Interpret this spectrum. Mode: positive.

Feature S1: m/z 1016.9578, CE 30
731.6845	597
703.6577	999	C46H87O4+
631.5739	167
603.5345	673	C39H71O4+
451.4081	134
135.1161	130	C10H15+
116.9219	119
109.1008	183	C8H13+
Annotation?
Ion formula probably C65H126NO6+. Observed at 22.1 min.

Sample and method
Source: Caenorhabditis elegans
Acquired on: Thermo Orbitrap ID-X Tribrid
Study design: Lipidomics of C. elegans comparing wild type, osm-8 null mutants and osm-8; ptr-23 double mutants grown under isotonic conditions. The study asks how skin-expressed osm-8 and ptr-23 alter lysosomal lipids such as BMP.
Run details: time: day 1 adult; material: whole worms (day 1 adults); method: positive mode lipidomics, C18; medium: NGM plates with OP50, 51 mM NaCl; genotype: osm-8(dr170) mutant
Data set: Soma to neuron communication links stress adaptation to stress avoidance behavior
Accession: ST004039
